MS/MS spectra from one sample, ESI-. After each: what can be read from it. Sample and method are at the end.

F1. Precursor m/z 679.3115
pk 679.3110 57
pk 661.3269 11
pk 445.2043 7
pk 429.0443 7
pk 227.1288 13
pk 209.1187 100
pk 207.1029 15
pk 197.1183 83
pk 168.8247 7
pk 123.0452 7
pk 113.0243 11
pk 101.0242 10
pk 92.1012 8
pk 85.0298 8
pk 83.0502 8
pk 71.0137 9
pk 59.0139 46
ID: Candidate ion formulas, none certain: C38H47O11-, score 0.71. If right, neutral C38H48O11, [M-H]-. Under C38H47O11-: main product ions: 227.1288 C12H19O4-, 209.1187 C12H17O3-, 207.1029 C12H15O3-, 197.1183 C11H17O3-, 123.0452 C7H7O2-, 113.0243 C5H5O3-, 101.0242 C4H5O3-, 85.0298 C4H5O2-, 83.0502 C5H7O-, 71.0137 C3H3O2-, 59.0139 C2H3O2-. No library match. Collision energy 27.5.

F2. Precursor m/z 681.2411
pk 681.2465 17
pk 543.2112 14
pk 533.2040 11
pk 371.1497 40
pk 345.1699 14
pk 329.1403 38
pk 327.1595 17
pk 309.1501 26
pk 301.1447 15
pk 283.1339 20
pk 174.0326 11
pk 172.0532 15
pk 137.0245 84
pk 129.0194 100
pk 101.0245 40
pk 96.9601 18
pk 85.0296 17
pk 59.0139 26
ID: Ion formula probably C32H41O16-. Estimated probability 0.59. Collision energy 27.5.
Peak assignments: 681.2465 precursor; 533.2040 C27H33O11-; 371.1497 C21H23O6-; 345.1699 C20H25O5-; 329.1403 C19H21O5-; 327.1595 C20H23O4-; 309.1501 C20H21O3-; 301.1447 C18H21O4-; 283.1339 C18H19O3-; 174.0326 C10H6O3-•; 172.0532 C11H8O2-•; 137.0245 C7H5O3-; 129.0194 C5H5O4-; 101.0245 C4H5O3-; 85.0296 C4H5O2-; 59.0139 C2H3O2-

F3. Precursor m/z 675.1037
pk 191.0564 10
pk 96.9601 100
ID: Ion C30H27O16S-, likely [M-H]- of C30H28O16S; structure open. Estimated probability 0.90. Collision energy 27.5.
Peak assignments: 191.0564 C7H11O6-; 96.9601 HO4S-

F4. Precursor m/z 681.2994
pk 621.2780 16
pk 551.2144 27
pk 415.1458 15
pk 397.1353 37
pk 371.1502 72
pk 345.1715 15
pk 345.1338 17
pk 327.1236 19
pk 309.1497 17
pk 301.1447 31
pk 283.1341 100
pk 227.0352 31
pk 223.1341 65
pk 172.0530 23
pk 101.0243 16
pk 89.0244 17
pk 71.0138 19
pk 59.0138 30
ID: Losses from the precursor: C2H4O2 to 621.2780. Low-mass fragments fit 101.0243 C4H5O3-, 89.0244 C3H5O3-, 71.0138 C3H3O2-, 59.0138 C2H3O2-. Possible markers: 89.0244 (lactate). Candidate ion formulas, none certain: C30H49O17-, score 0.50. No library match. Collision energy 27.5.

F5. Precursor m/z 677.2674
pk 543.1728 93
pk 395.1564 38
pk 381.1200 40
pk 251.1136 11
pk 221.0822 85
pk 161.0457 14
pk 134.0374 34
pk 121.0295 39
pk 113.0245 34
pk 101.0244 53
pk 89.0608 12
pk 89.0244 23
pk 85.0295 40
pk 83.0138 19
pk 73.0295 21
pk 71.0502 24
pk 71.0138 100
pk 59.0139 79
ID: Candidate ion formulas, none certain: C30H45O17-, score 0.74. Under C30H45O17-: peaks explained: 543.1728 C24H31O14-, 395.1564 C16H27O11-, 381.1200 C18H21O9-, 251.1136 C10H19O7-, 221.0822 C12H13O4-, 161.0457 C6H9O5-, 121.0295 C7H5O2-, 113.0245 C5H5O3-, 101.0244 C4H5O3-, 89.0608 C4H9O2-, 89.0244 C3H5O3-, 85.0295 C4H5O2-, 83.0138 C4H3O2-, 73.0295 C3H5O2-, 71.0502 C4H7O-, 71.0138 C3H3O2-, 59.0139 C2H3O2-. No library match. Collision energy 27.5.

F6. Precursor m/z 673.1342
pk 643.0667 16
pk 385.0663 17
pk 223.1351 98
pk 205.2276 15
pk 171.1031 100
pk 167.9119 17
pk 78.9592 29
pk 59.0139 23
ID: Low-mass fragments fit 171.1031 C9H15O3-, 59.0139 C2H3O2-. Formula: undetermined. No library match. Collision energy 27.5.

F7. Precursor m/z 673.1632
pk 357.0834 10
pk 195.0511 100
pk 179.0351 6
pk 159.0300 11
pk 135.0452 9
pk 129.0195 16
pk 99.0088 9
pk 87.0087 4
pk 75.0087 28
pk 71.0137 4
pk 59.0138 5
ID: Candidate ion formulas, none certain: C28H33O19-, score 0.78. If right, neutral C28H34O19, [M-H]-. Under C28H33O19-: main product ions: 357.0834 C15H17O10-, 195.0511 C6H11O7-, 179.0351 C9H7O4-, 159.0300 C6H7O5-, 135.0452 C8H7O2-, 129.0195 C5H5O4-, 99.0088 C4H3O3-, 87.0087 C3H3O3-, 75.0087 C2H3O3-, 71.0137 C3H3O2-, 59.0138 C2H3O2-. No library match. Collision energy 27.5.

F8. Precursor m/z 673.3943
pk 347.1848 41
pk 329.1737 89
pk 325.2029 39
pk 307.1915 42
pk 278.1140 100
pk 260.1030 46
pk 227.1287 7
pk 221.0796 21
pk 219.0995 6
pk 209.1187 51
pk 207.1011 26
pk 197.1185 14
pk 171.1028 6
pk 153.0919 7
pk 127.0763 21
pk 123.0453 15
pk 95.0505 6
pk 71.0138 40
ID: Low-mass fragments fit 171.1028 C9H15O3-, 127.0763 C7H11O2-, 123.0453 C7H7O2-, 95.0505 C6H7O-, 71.0138 C3H3O2-. Formula: undetermined. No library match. Collision energy 27.5.

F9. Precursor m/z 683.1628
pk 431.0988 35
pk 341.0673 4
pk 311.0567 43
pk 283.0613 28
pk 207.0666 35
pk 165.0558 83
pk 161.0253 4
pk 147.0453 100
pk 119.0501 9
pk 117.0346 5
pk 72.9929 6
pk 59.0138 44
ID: Ion formula probably C33H31O16-. Estimated probability 0.81. Collision energy 27.5.
Peak assignments: 431.0988 C21H19O10-; 341.0673 C18H13O7-; 311.0567 C17H11O6-; 283.0613 C16H11O5-; 207.0666 C11H11O4-; 165.0558 C9H9O3-; 161.0253 C9H5O3-; 147.0453 C9H7O2-; 119.0501 C8H7O-; 117.0346 C8H5O-; 72.9929 C2HO3-; 59.0138 C2H3O2-

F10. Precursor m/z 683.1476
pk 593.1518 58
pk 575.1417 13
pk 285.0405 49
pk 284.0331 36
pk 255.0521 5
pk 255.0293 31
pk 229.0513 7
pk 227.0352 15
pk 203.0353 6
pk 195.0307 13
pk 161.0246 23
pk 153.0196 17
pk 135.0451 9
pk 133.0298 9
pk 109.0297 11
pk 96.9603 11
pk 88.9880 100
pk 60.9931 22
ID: Ion formula probably C29H31O19-. Estimated probability 0.59. Collision energy 27.5.
Peak assignments: 593.1518 C27H29O15-; 575.1417 C27H27O14-; 285.0405 C15H9O6-; 284.0331 C15H8O6-•; 255.0521 C11H11O7-; 229.0513 C13H9O4-; 227.0352 C13H7O4-; 203.0353 C11H7O4-; 195.0307 C9H7O5-; 161.0246 C9H5O3-; 153.0196 C7H5O4-; 135.0451 C8H7O2-; 133.0298 C8H5O2-; 109.0297 C6H5O2-; 88.9880 C2HO4-; 60.9931 CHO3-

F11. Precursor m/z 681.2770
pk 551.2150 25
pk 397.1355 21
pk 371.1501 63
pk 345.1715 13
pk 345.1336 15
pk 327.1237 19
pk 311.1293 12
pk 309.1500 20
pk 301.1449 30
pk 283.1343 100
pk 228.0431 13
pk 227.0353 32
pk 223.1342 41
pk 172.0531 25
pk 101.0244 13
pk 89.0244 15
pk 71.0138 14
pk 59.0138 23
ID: Ion formula probably C33H45O15-. Estimated probability 0.83. Collision energy 27.5.
Peak assignments: 551.2150 C27H35O12-; 397.1355 C15H25O12-; 371.1501 C21H23O6-; 345.1715 C20H25O5-; 345.1336 C19H21O6-; 327.1237 C19H19O5-; 311.1293 C19H19O4-; 309.1500 C20H21O3-; 301.1449 C18H21O4-; 283.1343 C18H19O3-; 228.0431 C13H8O4-•; 227.0353 C13H7O4-; 223.1342 C13H19O3-; 172.0531 C11H8O2-•; 101.0244 C4H5O3-; 89.0244 C3H5O3-; 71.0138 C3H3O2-; 59.0138 C2H3O2-

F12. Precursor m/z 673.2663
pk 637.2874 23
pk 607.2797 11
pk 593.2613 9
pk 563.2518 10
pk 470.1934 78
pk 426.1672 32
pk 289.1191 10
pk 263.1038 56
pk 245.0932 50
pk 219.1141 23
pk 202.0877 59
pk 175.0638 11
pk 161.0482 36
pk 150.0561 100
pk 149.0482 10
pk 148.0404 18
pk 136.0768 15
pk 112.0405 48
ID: Low-mass fragments fit 136.0768 C8H10NO-, 112.0405 C5H6NO2-. Candidate ion formulas, none certain: C39H37N4O7-, score 0.12. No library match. Collision energy 27.5.

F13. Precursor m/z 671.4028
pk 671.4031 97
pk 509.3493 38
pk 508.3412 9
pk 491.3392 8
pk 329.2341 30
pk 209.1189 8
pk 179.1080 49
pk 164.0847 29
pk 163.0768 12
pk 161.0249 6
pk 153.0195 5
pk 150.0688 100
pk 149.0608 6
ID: Ion C35H59O12-, likely [M-H]- of C35H60O12; structure open. Estimated probability 0.74. Collision energy 27.5.
Peak assignments: 671.4031 precursor; 509.3493 C29H49O7-; 491.3392 C29H47O6-; 329.2341 C18H33O5-; 209.1189 C12H17O3-; 179.1080 C11H15O2-; 164.0847 C10H12O2-•; 163.0768 C10H11O2-; 161.0249 C9H5O3-; 153.0195 C7H5O4-; 150.0688 C9H10O2-•; 149.0608 C9H9O2-

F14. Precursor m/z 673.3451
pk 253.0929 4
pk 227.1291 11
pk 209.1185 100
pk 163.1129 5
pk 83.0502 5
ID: Probably MGDG 24:4;O4, C33H54O14, as [M-H]-. Estimated probability 0.75. Collision energy 27.5.
Peak assignments: 253.0929 C9H17O8-; 227.1291 C12H19O4-; 209.1185 C12H17O3-; 163.1129 C11H15O-; 83.0502 C5H7O-

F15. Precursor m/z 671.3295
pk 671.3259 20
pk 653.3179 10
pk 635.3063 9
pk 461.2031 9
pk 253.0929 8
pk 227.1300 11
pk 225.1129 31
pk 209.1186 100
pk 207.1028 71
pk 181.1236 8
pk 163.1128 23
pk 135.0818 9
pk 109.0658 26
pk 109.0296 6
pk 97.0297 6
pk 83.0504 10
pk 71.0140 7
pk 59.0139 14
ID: Ion C33H51O14-, likely [M-H]- of C33H52O14; structure open. Estimated probability 0.80. Collision energy 27.5.
Peak assignments: 671.3259 precursor; 653.3179 C33H49O13-; 635.3063 C33H47O12-; 461.2031 C21H33O11-; 253.0929 C9H17O8-; 227.1300 C12H19O4-; 225.1129 C12H17O4-; 209.1186 C12H17O3-; 207.1028 C12H15O3-; 181.1236 C11H17O2-; 163.1128 C11H15O-; 135.0818 C9H11O-; 109.0658 C7H9O-; 109.0296 C6H5O2-; 97.0297 C5H5O2-; 83.0504 C5H7O-; 71.0140 C3H3O2-; 59.0139 C2H3O2-

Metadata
Study organism: Alsophila spinulosa
MS platform: Q Exactive
Study: Reference metabolome of Alsophila spinulosa, several tissues, redundant spectra removed
